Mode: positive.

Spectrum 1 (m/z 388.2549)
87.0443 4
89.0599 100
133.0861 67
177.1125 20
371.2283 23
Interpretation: Low-mass fragments fit 133.0861 C6H13O3+, 89.0599 C4H9O2+. Possible markers: 133.0861 (polyethylene glycol unit), 89.0599 (polyethylene glycol unit). RT 3.6 min.

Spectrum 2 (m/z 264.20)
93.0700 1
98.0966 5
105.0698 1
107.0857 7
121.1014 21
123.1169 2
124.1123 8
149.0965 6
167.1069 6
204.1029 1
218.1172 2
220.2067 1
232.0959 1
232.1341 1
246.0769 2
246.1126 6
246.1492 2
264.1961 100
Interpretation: Unassigned. RT 3.8 min.

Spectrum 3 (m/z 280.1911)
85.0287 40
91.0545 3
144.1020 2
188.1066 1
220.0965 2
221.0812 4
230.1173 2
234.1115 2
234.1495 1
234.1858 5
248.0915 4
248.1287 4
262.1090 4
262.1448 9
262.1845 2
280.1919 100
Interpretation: Low-mass fragments fit 91.0545 C7H7+, 85.0287 C4H5O2+. RT 3.7 min.

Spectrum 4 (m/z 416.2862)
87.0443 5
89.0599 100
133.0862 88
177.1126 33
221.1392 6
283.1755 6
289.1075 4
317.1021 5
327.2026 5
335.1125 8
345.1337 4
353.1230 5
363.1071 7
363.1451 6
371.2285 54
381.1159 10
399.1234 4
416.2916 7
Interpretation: Low-mass fragments fit 133.0862 C6H13O3+, 89.0599 C4H9O2+. Possible markers: 133.0862 (polyethylene glycol unit), 89.0599 (polyethylene glycol unit). RT 3.6 min.

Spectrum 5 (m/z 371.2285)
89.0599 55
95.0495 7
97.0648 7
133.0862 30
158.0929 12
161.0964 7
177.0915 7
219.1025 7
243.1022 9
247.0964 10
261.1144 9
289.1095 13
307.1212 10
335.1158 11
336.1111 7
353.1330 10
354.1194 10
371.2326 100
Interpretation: Low-mass fragments fit 158.0929 C6H12N3O2+, 133.0862 C6H13O3+, 97.0648 C6H9O+, 95.0495 C6H7O+, 89.0599 C4H9O2+. Possible markers: 133.0862 (polyethylene glycol unit), 89.0599 (polyethylene glycol unit). RT 3.6 min.

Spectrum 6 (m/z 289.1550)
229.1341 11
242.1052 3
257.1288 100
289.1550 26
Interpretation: Unassigned. RT 3.7 min.

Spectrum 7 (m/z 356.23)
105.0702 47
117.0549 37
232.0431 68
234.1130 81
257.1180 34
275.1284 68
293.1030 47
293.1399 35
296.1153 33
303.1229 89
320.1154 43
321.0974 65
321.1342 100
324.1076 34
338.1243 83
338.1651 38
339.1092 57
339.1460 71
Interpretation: Low-mass fragments fit 117.0549 C5H9O3+, 105.0702 C8H9+. RT 3.8 min.

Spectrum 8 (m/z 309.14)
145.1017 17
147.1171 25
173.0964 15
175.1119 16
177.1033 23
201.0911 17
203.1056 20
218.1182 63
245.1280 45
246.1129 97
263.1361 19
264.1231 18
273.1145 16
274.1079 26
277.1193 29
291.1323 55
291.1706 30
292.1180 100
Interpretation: Probably not a sample metabolite as such: calcium adduct ion, CaC10H27N3O3S+. Estimated probability 0.59. RT 3.8 min.

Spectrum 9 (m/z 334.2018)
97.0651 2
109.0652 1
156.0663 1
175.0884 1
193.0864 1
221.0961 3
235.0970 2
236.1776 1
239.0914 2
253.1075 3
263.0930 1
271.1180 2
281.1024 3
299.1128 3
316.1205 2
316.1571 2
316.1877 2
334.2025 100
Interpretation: Low-mass fragments fit 156.0663 C7H10NO3+, 109.0652 C7H9O+, 97.0651 C6H9O+. RT 3.8 min.

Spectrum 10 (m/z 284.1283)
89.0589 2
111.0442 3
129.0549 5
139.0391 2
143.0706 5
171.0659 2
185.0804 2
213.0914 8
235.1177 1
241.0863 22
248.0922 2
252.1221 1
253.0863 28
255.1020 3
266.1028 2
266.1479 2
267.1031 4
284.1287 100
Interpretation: Low-mass fragments fit 139.0391 C7H7O3+, 111.0442 C6H7O2+. RT 3.6 min.

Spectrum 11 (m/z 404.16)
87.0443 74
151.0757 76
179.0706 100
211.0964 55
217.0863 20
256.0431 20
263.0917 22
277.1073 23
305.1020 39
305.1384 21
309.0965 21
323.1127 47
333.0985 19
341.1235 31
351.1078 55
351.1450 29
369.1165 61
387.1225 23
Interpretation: Likely metal adduct ion. A better scan would help confirm this. Estimated probability 0.71. RT 3.5 min.

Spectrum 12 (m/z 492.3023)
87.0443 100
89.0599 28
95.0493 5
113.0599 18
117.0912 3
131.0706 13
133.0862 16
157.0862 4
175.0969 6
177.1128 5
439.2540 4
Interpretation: Low-mass fragments fit 133.0862 C6H13O3+, 131.0706 C6H11O3+, 113.0599 C6H9O2+, 89.0599 C4H9O2+, 87.0443 C4H7O2+. Possible markers: 133.0862 (polyethylene glycol unit), 89.0599 (polyethylene glycol unit). RT 3.8 min.

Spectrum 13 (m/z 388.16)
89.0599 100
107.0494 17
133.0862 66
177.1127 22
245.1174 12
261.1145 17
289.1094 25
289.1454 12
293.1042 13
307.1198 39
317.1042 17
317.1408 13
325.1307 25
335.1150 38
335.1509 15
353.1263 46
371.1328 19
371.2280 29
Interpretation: Low-mass fragments fit 133.0862 C6H13O3+, 107.0494 C7H7O+, 89.0599 C4H9O2+. Possible markers: 133.0862 (polyethylene glycol unit), 89.0599 (polyethylene glycol unit). RT 3.6 min.

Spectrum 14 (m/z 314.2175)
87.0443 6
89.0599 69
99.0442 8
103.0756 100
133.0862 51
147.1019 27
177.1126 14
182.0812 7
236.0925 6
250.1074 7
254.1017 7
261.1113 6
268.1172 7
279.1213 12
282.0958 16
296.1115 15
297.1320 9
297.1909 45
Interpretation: Low-mass fragments fit 103.0756 C5H11O2+, 99.0442 C5H7O2+, 89.0599 C4H9O2+, 87.0443 C4H7O2+. Possible markers: 89.0599 (polyethylene glycol unit). RT 3.7 min.

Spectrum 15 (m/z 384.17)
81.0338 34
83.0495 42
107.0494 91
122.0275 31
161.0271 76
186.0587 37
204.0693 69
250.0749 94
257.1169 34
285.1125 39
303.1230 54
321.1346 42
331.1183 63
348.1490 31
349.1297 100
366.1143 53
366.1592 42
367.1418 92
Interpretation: Low-mass fragments fit 107.0494 C7H7O+, 83.0495 C5H7O+, 81.0338 C5H5O+. RT 3.7 min.

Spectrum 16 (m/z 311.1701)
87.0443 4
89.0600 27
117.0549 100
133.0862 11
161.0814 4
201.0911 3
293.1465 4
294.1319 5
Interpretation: Low-mass fragments fit 133.0862 C6H13O3+, 117.0549 C5H9O3+, 89.0600 C4H9O2+. Possible markers: 89.0600 (polyethylene glycol unit). RT 3.7 min.

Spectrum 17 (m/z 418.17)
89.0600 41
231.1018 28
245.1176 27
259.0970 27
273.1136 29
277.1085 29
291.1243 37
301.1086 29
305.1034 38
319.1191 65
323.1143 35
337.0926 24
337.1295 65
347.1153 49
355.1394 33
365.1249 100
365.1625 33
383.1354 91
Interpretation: Low-mass fragments fit 89.0600 C4H9O2+. Possible markers: 89.0600 (polyethylene glycol unit). RT 3.8 min.

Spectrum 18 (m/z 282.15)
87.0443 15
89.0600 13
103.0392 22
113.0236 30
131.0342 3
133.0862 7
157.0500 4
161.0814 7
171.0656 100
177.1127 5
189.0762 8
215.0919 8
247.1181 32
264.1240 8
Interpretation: Low-mass fragments fit 133.0862 C6H13O3+, 103.0392 C4H7O3+, 89.0600 C4H9O2+, 87.0443 C4H7O2+. RT 3.6 min.

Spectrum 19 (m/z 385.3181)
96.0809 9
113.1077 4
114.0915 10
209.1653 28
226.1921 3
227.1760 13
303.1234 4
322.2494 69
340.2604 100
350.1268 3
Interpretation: Low-mass fragments fit 114.0915 C6H12NO+, 96.0809 C6H10N+. RT 3.7 min.

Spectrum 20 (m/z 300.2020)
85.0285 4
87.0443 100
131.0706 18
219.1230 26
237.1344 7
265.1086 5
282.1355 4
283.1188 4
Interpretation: Low-mass fragments fit 87.0443 C4H7O2+. RT 3.7 min.

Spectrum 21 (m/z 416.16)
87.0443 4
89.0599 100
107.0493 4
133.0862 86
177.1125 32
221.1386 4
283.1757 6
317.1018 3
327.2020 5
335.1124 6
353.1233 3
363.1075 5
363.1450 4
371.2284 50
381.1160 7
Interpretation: Low-mass fragments fit 133.0862 C6H13O3+, 89.0599 C4H9O2+. Possible markers: 133.0862 (polyethylene glycol unit), 89.0599 (polyethylene glycol unit). RT 3.5 min.

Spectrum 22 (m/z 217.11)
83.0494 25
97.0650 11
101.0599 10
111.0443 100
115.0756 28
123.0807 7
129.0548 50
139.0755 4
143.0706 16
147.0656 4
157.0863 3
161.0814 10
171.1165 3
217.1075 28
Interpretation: Low-mass fragments fit 123.0807 C8H11O+, 97.0650 C6H9O+, 83.0494 C5H7O+. RT 3.8 min.

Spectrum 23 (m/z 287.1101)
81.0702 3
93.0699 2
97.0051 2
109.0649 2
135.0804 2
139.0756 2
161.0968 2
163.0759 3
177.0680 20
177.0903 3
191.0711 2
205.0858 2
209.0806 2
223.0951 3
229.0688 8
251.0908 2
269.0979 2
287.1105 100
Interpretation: Low-mass fragments fit 135.0804 C9H11O+, 109.0649 C7H9O+, 93.0699 C7H9+, 81.0702 C6H9+. RT 3.6 min.

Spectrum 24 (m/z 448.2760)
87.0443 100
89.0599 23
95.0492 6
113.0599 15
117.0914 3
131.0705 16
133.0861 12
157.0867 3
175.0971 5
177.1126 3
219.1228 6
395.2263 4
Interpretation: Low-mass fragments fit 133.0861 C6H13O3+, 131.0705 C6H11O3+, 113.0599 C6H9O2+, 95.0492 C6H7O+, 89.0599 C4H9O2+, 87.0443 C4H7O2+. Possible markers: 89.0599 (polyethylene glycol unit). RT 3.6 min.

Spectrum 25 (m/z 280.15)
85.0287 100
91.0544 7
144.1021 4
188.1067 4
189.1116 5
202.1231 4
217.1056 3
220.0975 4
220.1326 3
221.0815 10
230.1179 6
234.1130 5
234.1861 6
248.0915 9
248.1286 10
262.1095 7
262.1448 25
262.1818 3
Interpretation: Low-mass fragments fit 85.0287 C4H5O2+. RT 3.7 min.

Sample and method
Source given for the study: environmental samples
Acquired on: Q Exactive
Study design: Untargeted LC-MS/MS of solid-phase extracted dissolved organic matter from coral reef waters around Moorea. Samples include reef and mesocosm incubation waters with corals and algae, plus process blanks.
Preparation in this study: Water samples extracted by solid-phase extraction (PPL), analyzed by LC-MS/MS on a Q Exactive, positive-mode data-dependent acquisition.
Extract: solid-phase extraction (PPL)
Setting: coral reef, Moorea
Material: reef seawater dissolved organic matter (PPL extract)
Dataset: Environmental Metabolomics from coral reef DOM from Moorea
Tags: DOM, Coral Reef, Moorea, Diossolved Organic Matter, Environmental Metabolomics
